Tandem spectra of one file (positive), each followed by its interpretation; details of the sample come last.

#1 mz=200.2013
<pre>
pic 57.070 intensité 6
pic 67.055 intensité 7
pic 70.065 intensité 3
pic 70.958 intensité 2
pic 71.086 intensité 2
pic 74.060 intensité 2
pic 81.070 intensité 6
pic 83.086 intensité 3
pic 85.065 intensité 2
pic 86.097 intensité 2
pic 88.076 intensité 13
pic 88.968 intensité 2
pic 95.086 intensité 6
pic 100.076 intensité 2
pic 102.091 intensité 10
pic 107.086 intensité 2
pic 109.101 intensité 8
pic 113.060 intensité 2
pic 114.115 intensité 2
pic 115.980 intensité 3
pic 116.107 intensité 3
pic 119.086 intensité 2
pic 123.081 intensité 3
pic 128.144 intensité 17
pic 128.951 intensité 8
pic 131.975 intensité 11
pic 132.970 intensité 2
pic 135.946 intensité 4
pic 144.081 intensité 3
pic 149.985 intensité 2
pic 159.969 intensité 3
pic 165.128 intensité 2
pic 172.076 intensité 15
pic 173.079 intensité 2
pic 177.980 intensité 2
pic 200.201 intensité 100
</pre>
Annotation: Best ion formula, uncertain: C12H26NO+. Retention 310 s.
Fragment ions: 57.070 C4H9+; 67.055 C5H7+; 70.065 C4H8N+; 71.086 C5H11+; 74.060 C3H8NO+; 81.070 C6H9+; 83.086 C6H11+; 85.065 C5H9O+; 86.097 C5H12N+; 88.076 C4H10NO+; 95.086 C7H11+; 100.076 C5H10NO+; 102.091 C5H12NO+; 107.086 C8H11+; 109.101 C8H13+; 116.107 C6H14NO+; 128.144 C8H18N+; 200.201 C12H26NO+ (precursor)

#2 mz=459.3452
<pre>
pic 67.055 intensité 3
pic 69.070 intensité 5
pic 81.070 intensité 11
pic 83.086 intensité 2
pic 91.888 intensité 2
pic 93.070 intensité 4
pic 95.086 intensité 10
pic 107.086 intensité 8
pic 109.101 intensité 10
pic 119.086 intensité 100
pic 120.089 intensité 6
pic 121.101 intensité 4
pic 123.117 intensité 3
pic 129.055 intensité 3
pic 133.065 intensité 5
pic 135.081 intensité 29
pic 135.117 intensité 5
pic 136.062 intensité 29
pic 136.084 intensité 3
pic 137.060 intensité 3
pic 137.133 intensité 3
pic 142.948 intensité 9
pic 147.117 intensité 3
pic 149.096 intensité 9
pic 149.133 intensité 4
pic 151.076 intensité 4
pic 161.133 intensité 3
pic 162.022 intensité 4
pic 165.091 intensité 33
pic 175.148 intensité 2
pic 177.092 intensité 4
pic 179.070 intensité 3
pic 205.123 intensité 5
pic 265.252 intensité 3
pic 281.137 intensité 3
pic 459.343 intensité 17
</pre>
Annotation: Best ion formula, uncertain: C29H47O4+. A better scan would help confirm this. Retention 306 s.
Fragment ions: 69.070 C5H9+; 81.070 C6H9+; 95.086 C7H11+; 107.086 C8H11+; 109.101 C8H13+; 119.086 C9H11+; 121.101 C9H13+; 133.065 C9H9O+; 135.081 C9H11O+; 135.117 C10H15+; 149.096 C10H13O+; 149.133 C11H17+; 165.091 C10H13O2+; 205.123 C13H17O2+; 459.343 C29H47O4+ (precursor)

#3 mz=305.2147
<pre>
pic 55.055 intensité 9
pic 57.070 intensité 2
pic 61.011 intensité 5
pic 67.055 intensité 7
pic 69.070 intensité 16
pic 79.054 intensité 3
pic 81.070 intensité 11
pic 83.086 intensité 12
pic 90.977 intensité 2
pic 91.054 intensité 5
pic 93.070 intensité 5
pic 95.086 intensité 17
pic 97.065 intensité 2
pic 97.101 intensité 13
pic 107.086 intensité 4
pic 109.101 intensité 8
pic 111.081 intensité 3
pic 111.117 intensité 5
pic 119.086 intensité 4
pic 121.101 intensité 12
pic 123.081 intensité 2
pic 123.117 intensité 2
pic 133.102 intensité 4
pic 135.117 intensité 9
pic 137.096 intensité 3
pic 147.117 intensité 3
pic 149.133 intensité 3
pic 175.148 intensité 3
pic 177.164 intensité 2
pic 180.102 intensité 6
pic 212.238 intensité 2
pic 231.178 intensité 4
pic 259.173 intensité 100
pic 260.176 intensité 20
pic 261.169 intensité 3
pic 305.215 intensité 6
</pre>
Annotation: C16H33O3S+; most likely C16H32O3S as [M+H]+. No structure assigned. Retention 306 s.
Fragment ions: 55.055 C4H7+; 61.011 C2H5S+; 67.055 C5H7+; 69.070 C5H9+; 81.070 C6H9+; 83.086 C6H11+; 91.054 C7H7+; 93.070 C7H9+; 95.086 C7H11+; 97.101 C7H13+; 109.101 C8H13+; 111.117 C8H15+; 119.086 C9H11+; 121.101 C9H13+; 135.117 C10H15+; 231.178 C13H27OS+; 259.173 C14H27O2S+; 305.215 C16H33O3S+ (precursor)

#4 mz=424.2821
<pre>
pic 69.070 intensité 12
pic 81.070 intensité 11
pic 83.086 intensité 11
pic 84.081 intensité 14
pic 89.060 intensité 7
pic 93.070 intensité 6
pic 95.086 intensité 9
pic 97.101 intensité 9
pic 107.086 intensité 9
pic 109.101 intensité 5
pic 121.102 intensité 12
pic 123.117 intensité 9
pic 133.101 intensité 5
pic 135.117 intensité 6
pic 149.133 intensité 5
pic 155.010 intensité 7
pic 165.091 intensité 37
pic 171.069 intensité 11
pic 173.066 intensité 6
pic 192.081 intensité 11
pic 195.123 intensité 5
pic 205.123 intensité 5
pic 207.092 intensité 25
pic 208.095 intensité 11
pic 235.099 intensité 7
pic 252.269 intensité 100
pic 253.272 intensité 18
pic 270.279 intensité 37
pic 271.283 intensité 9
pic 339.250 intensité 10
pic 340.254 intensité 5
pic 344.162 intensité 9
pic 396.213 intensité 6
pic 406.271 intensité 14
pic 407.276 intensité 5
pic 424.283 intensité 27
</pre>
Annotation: C20H43NO6P+; most likely C20H42NO6P as [M+H]+. No structure assigned. Class: Glycerophospholipids. A better scan would help confirm this. Retention 306 s.
Fragment ions: 69.070 C5H9+; 81.070 C6H9+; 83.086 C6H11+; 84.081 C5H10N+; 89.060 C4H9O2+; 93.070 C7H9+; 95.086 C7H11+; 97.101 C7H13+; 107.086 C8H11+; 109.101 C8H13+; 121.102 C9H13+; 123.117 C9H15+; 133.101 C10H13+; 135.117 C10H15+; 149.133 C11H17+; 155.010 C3H8O5P+; 165.091 C10H13O2+; 205.123 C13H17O2+; 252.269 C17H34N+; 270.279 C17H36NO+; 406.271 C20H41NO5P+; 424.283 C20H43NO6P+ (precursor)

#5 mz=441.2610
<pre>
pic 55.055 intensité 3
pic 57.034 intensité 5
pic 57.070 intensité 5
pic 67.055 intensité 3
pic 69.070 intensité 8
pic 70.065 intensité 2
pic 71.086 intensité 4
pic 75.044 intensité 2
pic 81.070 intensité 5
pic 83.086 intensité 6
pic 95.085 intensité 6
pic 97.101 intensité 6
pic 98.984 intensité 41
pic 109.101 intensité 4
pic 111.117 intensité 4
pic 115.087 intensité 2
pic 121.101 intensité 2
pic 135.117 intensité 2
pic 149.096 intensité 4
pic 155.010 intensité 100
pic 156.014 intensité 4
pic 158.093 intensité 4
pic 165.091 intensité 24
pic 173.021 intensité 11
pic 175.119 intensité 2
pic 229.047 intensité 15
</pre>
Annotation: A weak lead: LPG O-14:1, C20H41O8P, [M+H]+. Retention 320 s.
Fragment ions: 57.034 C3H5O+; 57.070 C4H9+; 69.070 C5H9+; 71.086 C5H11+; 81.070 C6H9+; 83.086 C6H11+; 95.085 C7H11+; 97.101 C7H13+; 98.984 H4O4P+; 109.101 C8H13+; 149.096 C10H13O+; 155.010 C3H8O5P+; 165.091 C10H13O2+; 173.021 C3H10O6P+; 229.047 C6H14O7P+

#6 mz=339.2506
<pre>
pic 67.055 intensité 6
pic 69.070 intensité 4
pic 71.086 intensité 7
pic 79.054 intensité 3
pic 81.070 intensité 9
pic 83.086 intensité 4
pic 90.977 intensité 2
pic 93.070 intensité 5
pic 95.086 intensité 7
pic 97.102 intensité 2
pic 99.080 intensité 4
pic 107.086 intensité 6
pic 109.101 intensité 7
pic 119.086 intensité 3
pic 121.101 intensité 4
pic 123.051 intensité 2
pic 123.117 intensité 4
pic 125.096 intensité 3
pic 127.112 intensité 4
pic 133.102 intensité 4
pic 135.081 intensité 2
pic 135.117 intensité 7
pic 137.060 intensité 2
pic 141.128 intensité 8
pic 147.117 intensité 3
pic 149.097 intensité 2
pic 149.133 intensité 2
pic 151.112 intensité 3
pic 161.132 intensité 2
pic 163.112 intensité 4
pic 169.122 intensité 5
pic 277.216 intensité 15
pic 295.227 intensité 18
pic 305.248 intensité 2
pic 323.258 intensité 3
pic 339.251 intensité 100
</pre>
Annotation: Best ion formula, uncertain: C18H36NaO4+. A better scan would help confirm this. Retention 314 s.
Fragment ions: 67.055 C5H7+; 69.070 C5H9+; 71.086 C5H11+; 79.054 C6H7+; 81.070 C6H9+; 83.086 C6H11+; 93.070 C7H9+; 95.086 C7H11+; 97.102 C7H13+; 99.080 C6H11O+; 107.086 C8H11+; 109.101 C8H13+; 119.086 C9H11+; 121.101 C9H13+; 123.117 C9H15+; 125.096 C8H13O+; 127.112 C8H15O+; 133.102 C10H13+; 135.081 C9H11O+; 135.117 C10H15+; 141.128 C9H17O+; 147.117 C11H15+; 149.097 C10H13O+; 149.133 C11H17+; 151.112 C10H15O+; 161.132 C12H17+; 163.112 C11H15O+; 169.122 C10H17O2+; 339.251 C18H36NaO4+ (precursor)

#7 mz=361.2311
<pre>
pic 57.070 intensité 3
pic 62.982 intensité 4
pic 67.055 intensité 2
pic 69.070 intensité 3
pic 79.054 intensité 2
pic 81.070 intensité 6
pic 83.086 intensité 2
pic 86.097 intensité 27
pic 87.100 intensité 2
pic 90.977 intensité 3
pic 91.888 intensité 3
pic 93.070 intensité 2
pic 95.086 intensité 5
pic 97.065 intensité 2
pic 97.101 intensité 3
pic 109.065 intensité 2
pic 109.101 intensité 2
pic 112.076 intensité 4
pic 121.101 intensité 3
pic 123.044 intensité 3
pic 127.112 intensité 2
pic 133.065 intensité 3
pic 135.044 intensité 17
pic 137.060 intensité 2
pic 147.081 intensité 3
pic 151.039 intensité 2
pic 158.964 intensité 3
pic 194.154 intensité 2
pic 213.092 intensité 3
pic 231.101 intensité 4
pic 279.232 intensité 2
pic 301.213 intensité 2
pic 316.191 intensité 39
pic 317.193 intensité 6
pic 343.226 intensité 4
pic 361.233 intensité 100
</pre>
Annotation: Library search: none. No formula scored well. Fragments with one fitting formula: 137.060 C8H9O2+, 127.112 C8H15O+, 123.044 C7H7O2+, 121.101 C9H13+, 112.076 C6H10NO+, 109.101 C8H13+, 97.101 C7H13+, 95.086 C7H11+, 86.097 C5H12N+, 83.086 C6H11+, 81.070 C6H9+, 79.054 C6H7+, 69.070 C5H9+, 57.070 C4H9+. Often a marker: 86.097 (leucine or isoleucine immonium); isomers are possible. Retention 308 s.

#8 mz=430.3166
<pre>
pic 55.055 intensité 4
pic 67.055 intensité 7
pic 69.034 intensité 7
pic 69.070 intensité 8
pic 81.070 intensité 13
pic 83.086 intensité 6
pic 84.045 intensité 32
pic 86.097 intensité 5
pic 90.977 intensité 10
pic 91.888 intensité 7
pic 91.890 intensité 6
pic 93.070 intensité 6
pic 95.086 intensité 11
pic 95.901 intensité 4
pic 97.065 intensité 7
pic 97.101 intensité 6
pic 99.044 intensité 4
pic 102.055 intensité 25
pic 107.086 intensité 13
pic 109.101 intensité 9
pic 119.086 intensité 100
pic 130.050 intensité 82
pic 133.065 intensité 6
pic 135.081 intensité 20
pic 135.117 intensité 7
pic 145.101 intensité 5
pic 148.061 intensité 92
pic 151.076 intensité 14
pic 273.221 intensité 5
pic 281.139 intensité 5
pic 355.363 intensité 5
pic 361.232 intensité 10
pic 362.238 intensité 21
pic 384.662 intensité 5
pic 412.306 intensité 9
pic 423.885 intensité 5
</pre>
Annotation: Best ion formula, uncertain: C23H44NO6+. This ion alone may not settle the call. Retention 309 s.
Fragment ions: 55.055 C4H7+; 67.055 C5H7+; 69.034 C4H5O+; 69.070 C5H9+; 81.070 C6H9+; 83.086 C6H11+; 93.070 C7H9+; 95.086 C7H11+; 97.065 C6H9O+; 97.101 C7H13+; 99.044 C5H7O2+; 107.086 C8H11+; 109.101 C8H13+; 119.086 C9H11+; 133.065 C9H9O+; 135.081 C9H11O+; 135.117 C10H15+; 145.101 C11H13+; 151.076 C9H11O2+; 412.306 C23H42NO5+

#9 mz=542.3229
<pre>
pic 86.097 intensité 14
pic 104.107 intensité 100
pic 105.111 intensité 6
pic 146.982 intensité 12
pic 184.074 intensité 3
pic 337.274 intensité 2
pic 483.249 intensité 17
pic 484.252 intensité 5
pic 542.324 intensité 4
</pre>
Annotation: C26H50NNaO7P+; most likely C26H50NO7P as [M+Na]+. No structure assigned. Class: Glycerophospholipids. Retention 306 s.
Fragment ions: 86.097 C5H12N+; 104.107 C5H14NO+; 146.982 C2H5NaO4P+; 483.249 C23H41NaO7P+; 542.324 C26H50NNaO7P+ (precursor)

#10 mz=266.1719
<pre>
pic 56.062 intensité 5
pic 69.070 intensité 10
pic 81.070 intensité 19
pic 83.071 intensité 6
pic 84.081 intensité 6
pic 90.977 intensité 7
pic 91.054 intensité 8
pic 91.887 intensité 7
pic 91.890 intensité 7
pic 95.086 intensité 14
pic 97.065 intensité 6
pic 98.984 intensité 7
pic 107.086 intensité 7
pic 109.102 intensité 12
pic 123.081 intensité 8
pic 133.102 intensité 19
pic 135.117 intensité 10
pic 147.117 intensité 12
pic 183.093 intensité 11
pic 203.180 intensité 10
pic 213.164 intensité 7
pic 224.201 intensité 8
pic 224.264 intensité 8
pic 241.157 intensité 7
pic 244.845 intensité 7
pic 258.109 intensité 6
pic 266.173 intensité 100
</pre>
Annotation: C13H25NNaO3+; most likely C13H25NO3 as [M+Na]+. No structure assigned. This ion alone may not settle the call. Retention 313 s.
Fragment ions: 69.070 C5H9+; 81.070 C6H9+; 84.081 C5H10N+; 91.054 C7H7+; 95.086 C7H11+; 97.065 C6H9O+; 107.086 C8H11+; 109.102 C8H13+; 123.081 C8H11O+; 133.102 C10H13+; 135.117 C10H15+; 147.117 C11H15+; 266.173 C13H25NNaO3+ (precursor)

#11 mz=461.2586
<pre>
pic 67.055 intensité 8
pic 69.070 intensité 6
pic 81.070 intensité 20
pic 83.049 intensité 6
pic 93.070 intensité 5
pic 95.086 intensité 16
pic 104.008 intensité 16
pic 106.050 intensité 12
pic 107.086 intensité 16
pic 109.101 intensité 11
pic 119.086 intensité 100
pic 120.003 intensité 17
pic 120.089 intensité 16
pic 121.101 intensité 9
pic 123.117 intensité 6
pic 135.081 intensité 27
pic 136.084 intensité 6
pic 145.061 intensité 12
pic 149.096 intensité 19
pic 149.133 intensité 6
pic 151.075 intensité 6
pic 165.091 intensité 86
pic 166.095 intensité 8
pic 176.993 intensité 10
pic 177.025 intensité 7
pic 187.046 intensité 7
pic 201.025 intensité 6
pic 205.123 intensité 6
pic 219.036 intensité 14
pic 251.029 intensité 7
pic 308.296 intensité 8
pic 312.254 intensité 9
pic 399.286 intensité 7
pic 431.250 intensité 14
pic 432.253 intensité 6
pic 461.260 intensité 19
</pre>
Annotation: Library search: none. No formula scored well. Mass differences fit CH2O to 431.250. Fragments with one fitting formula: 149.133 C11H17+, 149.096 C10H13O+, 145.061 C5H9N2O3+, 135.081 C9H11O+, 123.117 C9H15+, 121.101 C9H13+, 119.086 C9H11+, 109.101 C8H13+, 107.086 C8H11+, 106.050 C3H8NO3+, 95.086 C7H11+, 93.070 C7H9+, 83.049 C5H7O+, 81.070 C6H9+, 69.070 C5H9+, 67.055 C5H7+. Retention 311 s.

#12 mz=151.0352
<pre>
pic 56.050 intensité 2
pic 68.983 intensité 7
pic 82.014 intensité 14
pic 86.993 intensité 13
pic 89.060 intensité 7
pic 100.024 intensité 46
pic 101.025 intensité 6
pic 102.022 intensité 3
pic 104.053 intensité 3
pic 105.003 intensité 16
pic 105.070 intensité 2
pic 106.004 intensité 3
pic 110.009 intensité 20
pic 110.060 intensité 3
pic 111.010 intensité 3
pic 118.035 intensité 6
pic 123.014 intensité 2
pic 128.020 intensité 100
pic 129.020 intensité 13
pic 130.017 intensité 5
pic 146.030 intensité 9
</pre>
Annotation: Probably not a sample metabolite as such: magnesium adduct ion, MgC5H7N2O2+. Retention 312 s.

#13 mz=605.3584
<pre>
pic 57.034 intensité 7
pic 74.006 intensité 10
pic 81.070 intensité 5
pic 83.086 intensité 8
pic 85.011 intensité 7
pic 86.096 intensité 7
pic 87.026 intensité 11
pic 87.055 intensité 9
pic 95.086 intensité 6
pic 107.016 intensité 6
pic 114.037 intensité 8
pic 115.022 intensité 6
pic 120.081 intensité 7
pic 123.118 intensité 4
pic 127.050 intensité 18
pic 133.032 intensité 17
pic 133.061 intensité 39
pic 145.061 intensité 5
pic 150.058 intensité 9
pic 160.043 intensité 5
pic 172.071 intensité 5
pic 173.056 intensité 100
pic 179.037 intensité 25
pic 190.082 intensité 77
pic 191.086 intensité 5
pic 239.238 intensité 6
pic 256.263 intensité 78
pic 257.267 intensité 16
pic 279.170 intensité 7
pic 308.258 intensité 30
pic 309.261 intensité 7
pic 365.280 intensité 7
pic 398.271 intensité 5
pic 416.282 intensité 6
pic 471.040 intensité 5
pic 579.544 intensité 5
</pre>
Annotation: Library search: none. No formula scored well. Fragments with one fitting formula: 173.056 C6H9N2O4+, 172.071 C6H10N3O3+, 127.050 C5H7N2O2+, 120.081 C8H10N+, 95.086 C7H11+, 87.055 C3H7N2O+, 86.096 C5H12N+, 83.086 C6H11+, 57.034 C3H5O+. Retention 310 s.

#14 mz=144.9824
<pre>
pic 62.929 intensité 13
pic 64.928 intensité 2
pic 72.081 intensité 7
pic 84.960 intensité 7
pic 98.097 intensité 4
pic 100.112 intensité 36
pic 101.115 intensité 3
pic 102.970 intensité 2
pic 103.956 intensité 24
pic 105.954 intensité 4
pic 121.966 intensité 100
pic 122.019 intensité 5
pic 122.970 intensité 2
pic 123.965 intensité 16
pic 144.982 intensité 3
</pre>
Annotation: Likely inorganic or metal-containing ion. A better scan would help confirm this. Retention 316 s.

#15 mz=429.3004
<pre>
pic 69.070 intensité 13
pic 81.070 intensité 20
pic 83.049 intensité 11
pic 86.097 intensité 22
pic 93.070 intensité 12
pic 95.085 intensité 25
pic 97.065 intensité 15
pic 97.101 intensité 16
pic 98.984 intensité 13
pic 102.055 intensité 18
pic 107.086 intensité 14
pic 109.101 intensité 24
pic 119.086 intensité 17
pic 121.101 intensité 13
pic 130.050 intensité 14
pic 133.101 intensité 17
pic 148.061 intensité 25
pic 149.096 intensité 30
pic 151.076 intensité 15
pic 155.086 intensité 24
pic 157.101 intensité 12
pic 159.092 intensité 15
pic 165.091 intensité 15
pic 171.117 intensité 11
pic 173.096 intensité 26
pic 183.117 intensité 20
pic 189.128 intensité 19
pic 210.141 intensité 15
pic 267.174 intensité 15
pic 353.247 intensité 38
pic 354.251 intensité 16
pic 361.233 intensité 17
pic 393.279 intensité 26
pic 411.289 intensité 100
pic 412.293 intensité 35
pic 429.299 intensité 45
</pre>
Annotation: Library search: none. No formula scored well. Mass differences fit 2 H2O to 393.279. Fragments with one fitting formula: 171.117 C13H15+, 165.091 C10H13O2+, 159.092 C10H11N2+, 157.101 C12H13+, 155.086 C12H11+, 151.076 C9H11O2+, 149.096 C10H13O+, 148.061 C5H10NO4+, 133.101 C10H13+, 130.050 C5H8NO3+, 121.101 C9H13+, 119.086 C9H11+, 109.101 C8H13+, 107.086 C8H11+, 102.055 C4H8NO2+, 97.101 C7H13+, 97.065 C6H9O+, 95.085 C7H11+, 93.070 C7H9+, 86.097 C5H12N+, 83.049 C5H7O+, 81.070 C6H9+, 69.070 C5H9+. Often a marker: 86.097 (leucine or isoleucine immonium); isomers are possible. Retention 316 s.

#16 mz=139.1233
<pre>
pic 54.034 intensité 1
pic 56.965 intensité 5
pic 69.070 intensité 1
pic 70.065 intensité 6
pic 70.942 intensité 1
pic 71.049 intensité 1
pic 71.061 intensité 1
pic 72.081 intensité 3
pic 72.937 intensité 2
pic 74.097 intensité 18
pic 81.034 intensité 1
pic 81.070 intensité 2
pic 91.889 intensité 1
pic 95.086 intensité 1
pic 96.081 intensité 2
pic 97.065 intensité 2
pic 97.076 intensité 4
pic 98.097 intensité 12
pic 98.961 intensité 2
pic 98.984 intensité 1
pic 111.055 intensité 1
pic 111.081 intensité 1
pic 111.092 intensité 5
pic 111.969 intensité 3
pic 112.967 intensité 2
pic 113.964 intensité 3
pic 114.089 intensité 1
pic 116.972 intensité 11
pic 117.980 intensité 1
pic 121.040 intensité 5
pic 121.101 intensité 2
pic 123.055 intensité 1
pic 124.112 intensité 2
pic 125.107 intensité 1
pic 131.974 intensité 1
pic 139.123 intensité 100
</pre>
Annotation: Best ion formula, uncertain: C8H15N2+. The call may need more than this one scan. Retention 313 s.
Fragment ions: 69.070 C5H9+; 70.065 C4H8N+; 71.061 C3H7N2+; 72.081 C4H10N+; 74.097 C4H12N+; 81.070 C6H9+; 95.086 C7H11+; 96.081 C6H10N+; 97.076 C5H9N2+; 98.097 C6H12N+; 111.092 C6H11N2+; 125.107 C7H13N2+; 139.123 C8H15N2+ (precursor)
